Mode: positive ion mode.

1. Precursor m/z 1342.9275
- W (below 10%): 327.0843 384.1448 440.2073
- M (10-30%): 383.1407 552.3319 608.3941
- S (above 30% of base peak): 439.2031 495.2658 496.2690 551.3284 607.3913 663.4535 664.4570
Ion formula probably C84H130NO8P2+. Another ion of the same compound would help confirm this. Some main peaks are unassigned, so the spectrum may be mixed. Retention time: 6.1 min.

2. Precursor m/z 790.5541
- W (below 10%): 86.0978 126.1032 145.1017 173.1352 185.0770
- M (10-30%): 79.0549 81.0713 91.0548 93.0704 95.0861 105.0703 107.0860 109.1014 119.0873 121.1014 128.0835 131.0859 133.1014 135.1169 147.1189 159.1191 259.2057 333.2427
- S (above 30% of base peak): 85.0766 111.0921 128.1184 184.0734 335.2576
By mass alone: 145.1017 C11H13+, 135.1169 C10H15+, 133.1014 C10H13+, 131.0859 C10H11+, 128.1184 C6H14N3+, 121.1014 C9H13+, 111.0921 C6H11N2+, 109.1014 C8H13+, 107.0860 C8H11+, 105.0703 C8H9+, 95.0861 C7H11+, 93.0704 C7H9+, 91.0548 C7H7+, 85.0766 C4H9N2+, 79.0549 C6H7+. No confident formula. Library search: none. Retention time: 6.1 min.

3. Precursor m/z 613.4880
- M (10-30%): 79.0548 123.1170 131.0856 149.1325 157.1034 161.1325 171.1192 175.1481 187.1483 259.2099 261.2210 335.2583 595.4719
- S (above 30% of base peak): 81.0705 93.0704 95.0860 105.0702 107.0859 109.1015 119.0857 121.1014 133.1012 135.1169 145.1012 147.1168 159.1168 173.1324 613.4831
By mass alone: 173.1324 C13H17+, 161.1325 C12H17+, 159.1168 C12H15+, 149.1325 C11H17+, 147.1168 C11H15+, 145.1012 C11H13+, 135.1169 C10H15+, 133.1012 C10H13+, 131.0856 C10H11+, 123.1170 C9H15+, 121.1014 C9H13+, 119.0857 C9H11+, 109.1015 C8H13+, 107.0859 C8H11+, 105.0702 C8H9+, 95.0860 C7H11+, 93.0704 C7H9+, 81.0705 C6H9+, 79.0548 C6H7+. No confident formula. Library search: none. Retention time: 6.1 min.

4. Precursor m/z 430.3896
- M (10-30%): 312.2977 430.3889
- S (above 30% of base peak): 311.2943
Tentatively bis(2-hydroxyethyl)-methyl-(2-octadecanoyloxyethyl)azanium, CCCCCCCCCCCCCCCCCC(=O)OCC[N+](C)(CCO)CCO or a related isomer (C25H52NO4, [M]+). (p = 0.62). Retention time: 6.1 min.
Assigned peaks: 311.2943 C20H39O2+ | 430.3889 precursor
Ranked candidates: bis(2-hydroxyethyl)-methyl-(2-octadecanoyloxyethyl)azanium, CCCCCCCCCCCCCCCCCC(=O)OCC[N+](C)(CCO)CCO as [M]+ 0.62 | 2-(2-prop-2-enoxyethoxy)ethyl octadecanoate, C=CCOCCOCCOC(=O)CCCCCCCCCCCCCCCCC as [M+NH4]+ 0.04 | 2-[2-[2-(methylamino)ethoxy]ethoxy]ethyl octadecanoate, CCCCCCCCCCCCCCCCCC(=O)OCCOCCOCCNC as [M+H]+ 0.03 | other 0.31

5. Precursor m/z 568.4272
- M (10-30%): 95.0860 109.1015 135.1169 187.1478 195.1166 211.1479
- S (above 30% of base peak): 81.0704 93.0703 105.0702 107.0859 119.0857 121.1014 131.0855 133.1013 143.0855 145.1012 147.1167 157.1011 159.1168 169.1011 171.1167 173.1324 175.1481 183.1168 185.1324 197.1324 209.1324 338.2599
By mass alone: 173.1324 C13H17+, 171.1167 C13H15+, 169.1011 C13H13+, 159.1168 C12H15+, 157.1011 C12H13+, 147.1167 C11H15+, 145.1012 C11H13+, 143.0855 C11H11+, 135.1169 C10H15+, 133.1013 C10H13+, 131.0855 C10H11+, 121.1014 C9H13+, 119.0857 C9H11+, 109.1015 C8H13+, 107.0859 C8H11+, 105.0702 C8H9+, 95.0860 C7H11+, 93.0703 C7H9+, 81.0704 C6H9+. Tentative formulas, best first: C36H59NO2P+ 0.12. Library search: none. Retention time: 6.1 min.

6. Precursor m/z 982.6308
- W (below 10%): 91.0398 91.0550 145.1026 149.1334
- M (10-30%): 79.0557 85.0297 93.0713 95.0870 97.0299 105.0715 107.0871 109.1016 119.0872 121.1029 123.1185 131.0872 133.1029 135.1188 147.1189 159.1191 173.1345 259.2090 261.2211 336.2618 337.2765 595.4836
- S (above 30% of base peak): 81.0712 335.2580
By mass alone: 149.1334 C11H17+, 109.1016 C8H13+, 91.0550 C7H7+, 91.0398 C3H7O3+. No confident formula. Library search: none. Retention time: 6.2 min.

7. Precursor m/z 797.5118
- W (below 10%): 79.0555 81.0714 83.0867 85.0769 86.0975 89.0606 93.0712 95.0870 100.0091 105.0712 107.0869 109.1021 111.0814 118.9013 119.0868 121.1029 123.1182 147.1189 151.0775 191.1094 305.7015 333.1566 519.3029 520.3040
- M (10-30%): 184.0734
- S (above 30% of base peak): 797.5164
By mass alone: 111.0814 C7H11O+, 109.1021 C8H13+, 89.0606 C4H9O2+, 85.0769 C4H9N2+. No confident formula. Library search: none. Retention time: 6.2 min.

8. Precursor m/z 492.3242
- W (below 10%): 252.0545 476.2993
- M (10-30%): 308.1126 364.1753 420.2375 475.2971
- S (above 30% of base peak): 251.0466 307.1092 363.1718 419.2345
[M+NH4]+ of C28H43O4P; best candidate, uncertain: bis(2,4-ditert-butylphenyl) hydrogen phosphate, CC(C)(C)c1ccc(OP(=O)(O)Oc2ccc(C(C)(C)C)cc2C(C)(C)C)c(C(C)(C)C)c1. Class: Organic phosphoric acids and derivatives. (p = 0.64). Retention time: 6.2 min.
Assigned peaks: 251.0466 C12H12O4P+ | 307.1092 C16H20O4P+ | 363.1718 C20H28O4P+ | 419.2345 C24H36O4P+ loss of C4H11N | 475.2971 C28H44O4P+ loss of NH3
Ranked candidates for C28H43O4P [M+NH4]+: bis(2,4-ditert-butylphenyl) hydrogen phosphate, CC(C)(C)c1ccc(OP(=O)(O)Oc2ccc(C(C)(C)C)cc2C(C)(C)C)c(C(C)(C)C)c1 0.64 | bis(2,6-ditert-butylphenyl) hydrogen phosphate, CC(C)(C)c1cccc(C(C)(C)C)c1OP(=O)(O)Oc1c(C(C)(C)C)cccc1C(C)(C)C 0.04 | bis(3,5-ditert-butylphenyl) hydrogen phosphate, CC(C)(C)c1cc(OP(=O)(O)Oc2cc(C(C)(C)C)cc(C(C)(C)C)c2)cc(C(C)(C)C)c1 0.03 | other 0.29

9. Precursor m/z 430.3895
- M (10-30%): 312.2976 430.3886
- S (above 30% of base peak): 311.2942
Tentatively bis(2-hydroxyethyl)-methyl-(2-octadecanoyloxyethyl)azanium, CCCCCCCCCCCCCCCCCC(=O)OCC[N+](C)(CCO)CCO or a related isomer (C25H52NO4, [M]+). (p = 0.62). Retention time: 6.2 min.
Assigned peaks: 311.2942 C20H39O2+ | 430.3886 precursor
Ranked candidates: bis(2-hydroxyethyl)-methyl-(2-octadecanoyloxyethyl)azanium, CCCCCCCCCCCCCCCCCC(=O)OCC[N+](C)(CCO)CCO as [M]+ 0.62 | 2-(2-prop-2-enoxyethoxy)ethyl octadecanoate, C=CCOCCOCCOC(=O)CCCCCCCCCCCCCCCCC as [M+NH4]+ 0.04 | 2-[2-[2-(methylamino)ethoxy]ethoxy]ethyl octadecanoate, CCCCCCCCCCCCCCCCCC(=O)OCCOCCOCCNC as [M+H]+ 0.03 | other 0.31

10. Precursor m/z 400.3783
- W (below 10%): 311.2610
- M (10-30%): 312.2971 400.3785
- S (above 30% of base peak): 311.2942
Ion formula probably C24H50NO3+. This scan alone may not settle the call. (p = 0.84). Retention time: 6.3 min.
Assigned peaks: 311.2942 C20H39O2+ loss of C4H11NO | 400.3785 precursor
Ranked candidates for C24H50NO3 [M]+: 2-hydroxyethyl-dimethyl-(2-octadecanoyloxyethyl)azanium, CCCCCCCCCCCCCCCCCC(=O)OCC[N+](C)(C)CCO 0.33 | other 0.67

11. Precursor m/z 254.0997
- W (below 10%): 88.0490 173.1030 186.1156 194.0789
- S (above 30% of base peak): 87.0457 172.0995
The ion is C10H17NNaO5+. Another ion of the same compound would help confirm this. Some main peaks are unassigned, so the spectrum may be mixed. Retention time: 6.4 min.

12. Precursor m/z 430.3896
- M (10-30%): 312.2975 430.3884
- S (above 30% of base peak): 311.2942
Tentatively bis(2-hydroxyethyl)-methyl-(2-octadecanoyloxyethyl)azanium, CCCCCCCCCCCCCCCCCC(=O)OCC[N+](C)(CCO)CCO or a related isomer (C25H52NO4, [M]+). (p = 0.61). Retention time: 6.4 min.
Assigned peaks: 311.2942 C20H39O2+ | 430.3884 precursor
Ranked candidates: bis(2-hydroxyethyl)-methyl-(2-octadecanoyloxyethyl)azanium, CCCCCCCCCCCCCCCCCC(=O)OCC[N+](C)(CCO)CCO as [M]+ 0.61 | 2-(2-prop-2-enoxyethoxy)ethyl octadecanoate, C=CCOCCOCCOC(=O)CCCCCCCCCCCCCCCCC as [M+NH4]+ 0.04 | 2-[2-[2-(methylamino)ethoxy]ethoxy]ethyl octadecanoate, CCCCCCCCCCCCCCCCCC(=O)OCCOCCOCCNC as [M+H]+ 0.03 | other 0.32

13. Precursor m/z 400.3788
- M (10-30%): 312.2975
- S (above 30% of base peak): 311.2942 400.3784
Tentatively 2-hydroxyethyl-dimethyl-(2-octadecanoyloxyethyl)azanium, CCCCCCCCCCCCCCCCCC(=O)OCC[N+](C)(C)CCO or a related isomer (C24H50NO3, [M]+). (p = 0.59). Retention time: 6.5 min.
Assigned peaks: 311.2942 C20H39O2+ loss of C4H11NO | 400.3784 precursor
Ranked candidates for C24H50NO3 [M]+: 2-hydroxyethyl-dimethyl-(2-octadecanoyloxyethyl)azanium, CCCCCCCCCCCCCCCCCC(=O)OCC[N+](C)(C)CCO 0.59 | other 0.41

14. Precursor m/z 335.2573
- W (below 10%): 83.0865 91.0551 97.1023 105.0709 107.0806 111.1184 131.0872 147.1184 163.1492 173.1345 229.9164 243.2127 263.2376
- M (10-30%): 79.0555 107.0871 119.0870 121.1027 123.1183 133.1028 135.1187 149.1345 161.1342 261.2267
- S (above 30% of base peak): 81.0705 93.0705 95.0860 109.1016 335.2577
A weak lead: MG 18:3, C21H36O4, [M+H-H2O]+. This scan alone may not settle the call. (p = 0.56). Retention time: 6.5 min.
Assigned peaks: 81.0705 C6H9+ | 83.0865 C6H11+ | 91.0551 C7H7+ | 93.0705 C7H9+ | 95.0860 C7H11+ | 97.1023 C7H13+ | 105.0709 C8H9+ | 109.1016 C8H13+ | 163.1492 C12H19+ | 263.2376 C18H31O+ loss of C3H4O2 | 335.2577 precursor

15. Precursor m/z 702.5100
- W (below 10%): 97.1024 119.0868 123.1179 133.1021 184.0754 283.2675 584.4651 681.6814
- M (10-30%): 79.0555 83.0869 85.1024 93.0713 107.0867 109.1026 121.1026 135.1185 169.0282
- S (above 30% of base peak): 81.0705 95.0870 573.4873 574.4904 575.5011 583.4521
Ion formula probably C38H73NO8P+. (p = 0.68). Retention time: 6.5 min.
Assigned peaks: 81.0705 C6H9+ | 97.1024 C7H13+ | 107.0867 C8H11+ | 119.0868 C9H11+ | 123.1179 C9H15+ | 133.1021 C10H13+ | 184.0754 C12H10NO+ | 573.4873 C37H65O4+ | 584.4651 C30H67NO7P+

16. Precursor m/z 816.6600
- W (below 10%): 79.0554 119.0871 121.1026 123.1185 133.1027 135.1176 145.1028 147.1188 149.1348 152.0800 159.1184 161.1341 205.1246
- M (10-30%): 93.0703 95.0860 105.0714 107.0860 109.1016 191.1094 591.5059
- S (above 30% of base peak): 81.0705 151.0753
Ion C46H90NO10+, likely [M+H]+ of C46H89NO10; structure open. This scan alone may not settle the call. (p = 0.72). Retention time: 6.5 min.
Assigned peaks: 81.0705 C6H9+ | 93.0703 C7H9+ | 95.0860 C7H11+ | 107.0860 C8H11+ | 109.1016 C8H13+ | 135.1176 C10H15+ | 151.0753 C9H11O2+

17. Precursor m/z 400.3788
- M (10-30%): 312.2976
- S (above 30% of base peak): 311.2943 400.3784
Tentatively 2-hydroxyethyl-dimethyl-(2-octadecanoyloxyethyl)azanium, CCCCCCCCCCCCCCCCCC(=O)OCC[N+](C)(C)CCO or a related isomer (C24H50NO3, [M]+). (p = 0.59). Retention time: 6.6 min.
Assigned peaks: 311.2943 C20H39O2+ loss of C4H11NO | 400.3784 precursor
Ranked candidates for C24H50NO3 [M]+: 2-hydroxyethyl-dimethyl-(2-octadecanoyloxyethyl)azanium, CCCCCCCCCCCCCCCCCC(=O)OCC[N+](C)(C)CCO 0.59 | other 0.41

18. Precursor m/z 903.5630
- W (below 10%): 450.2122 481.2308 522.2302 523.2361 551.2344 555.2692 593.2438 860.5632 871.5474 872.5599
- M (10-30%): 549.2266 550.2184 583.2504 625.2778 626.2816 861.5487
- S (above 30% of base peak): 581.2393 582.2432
Ion formula probably C55H75N4O7+. Another ion of the same compound would help confirm this. (p = 0.65). Retention time: 6.6 min.
Assigned peaks: 481.2308 C34H29N2O+ | 522.2302 C33H32NO5+ | 523.2361 C31H31N4O4+ | 581.2393 C33H33N4O6+ | 625.2778 C36H39N3O7+• | 860.5632 C54H74N3O6+ loss of HNCO

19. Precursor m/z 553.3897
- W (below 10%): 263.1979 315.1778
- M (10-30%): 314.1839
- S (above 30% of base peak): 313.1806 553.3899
Ion C30H58NaO5S+, likely [M+Na]+ of C30H58O5S; structure open. (p = 0.71). Retention time: 6.6 min.
Assigned peaks: 263.1979 C15H28NaO2+ | 313.1806 C15H30NaO3S+ | 553.3899 precursor
Ranked candidates for C30H58O5S [M+Na]+: Didodecyl 3,3'-sulphinylbispropionate, CCCCCCCCCCCCOC(=O)CC[S+]([O-])CCC(=O)OCCCCCCCCCCCC 0.37 | other 0.63

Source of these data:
Organism: Zea mays
Acquired on: Q-Exactive
Study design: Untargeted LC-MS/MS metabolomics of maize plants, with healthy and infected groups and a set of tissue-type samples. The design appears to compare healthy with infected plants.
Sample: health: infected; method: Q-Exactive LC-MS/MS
Data set: 3D-Maize I
Keywords: Maize, Metabolomics, LC-MS/MS
